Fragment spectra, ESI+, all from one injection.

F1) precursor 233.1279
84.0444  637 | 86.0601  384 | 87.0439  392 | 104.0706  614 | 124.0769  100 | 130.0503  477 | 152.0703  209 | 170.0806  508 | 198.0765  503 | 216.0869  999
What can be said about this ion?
Low-mass fragments fit 104.0706 C4H10NO2+, 87.0439 C4H7O2+, 86.0601 C4H8NO+. No formula scored well. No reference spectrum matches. RT 1.5 min.

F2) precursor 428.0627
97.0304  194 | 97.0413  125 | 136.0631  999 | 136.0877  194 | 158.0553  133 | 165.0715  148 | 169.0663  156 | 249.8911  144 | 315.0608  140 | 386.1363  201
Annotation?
Low-mass fragments fit 97.0413 C4H5N2O+, 97.0304 C5H5O2+. No formula scored well. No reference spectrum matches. RT 2.0 min.

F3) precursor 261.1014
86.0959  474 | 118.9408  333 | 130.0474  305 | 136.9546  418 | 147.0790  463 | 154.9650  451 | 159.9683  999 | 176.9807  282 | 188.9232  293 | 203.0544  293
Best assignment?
Low-mass fragments fit 86.0959 C5H12N+. Commonly read as 86.0959 (leucine or isoleucine immonium), though other structures fit. No formula scored well. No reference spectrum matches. RT 2.8 min.

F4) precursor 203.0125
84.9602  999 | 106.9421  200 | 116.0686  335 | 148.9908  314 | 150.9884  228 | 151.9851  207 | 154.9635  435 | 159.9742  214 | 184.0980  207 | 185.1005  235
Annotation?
No formula scored well. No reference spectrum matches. RT 3.0 min.

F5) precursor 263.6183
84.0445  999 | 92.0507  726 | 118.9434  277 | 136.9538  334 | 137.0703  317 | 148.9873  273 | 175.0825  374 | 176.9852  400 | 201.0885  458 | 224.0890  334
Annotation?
No formula scored well. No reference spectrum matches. RT 3.5 min.

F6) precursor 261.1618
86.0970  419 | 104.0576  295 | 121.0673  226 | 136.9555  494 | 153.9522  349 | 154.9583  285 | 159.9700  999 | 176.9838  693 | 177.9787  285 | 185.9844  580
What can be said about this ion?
Low-mass fragments fit 86.0970 C5H12N+. Commonly read as 86.0970 (leucine or isoleucine immonium), though other structures fit. No formula scored well. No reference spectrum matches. RT 3.8 min.

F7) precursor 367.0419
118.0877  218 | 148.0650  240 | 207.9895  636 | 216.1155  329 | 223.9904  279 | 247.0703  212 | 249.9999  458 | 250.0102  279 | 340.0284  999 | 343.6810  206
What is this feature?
Precursor loses HCN to 340.0284. Low-mass fragments fit 118.0877 C5H12NO2+. No formula scored well. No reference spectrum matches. RT 4.4 min.

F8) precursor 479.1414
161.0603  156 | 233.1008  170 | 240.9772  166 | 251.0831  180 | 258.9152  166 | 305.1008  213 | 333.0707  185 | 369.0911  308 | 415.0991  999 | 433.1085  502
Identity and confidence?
No formula scored well. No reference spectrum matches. RT 4.6 min.
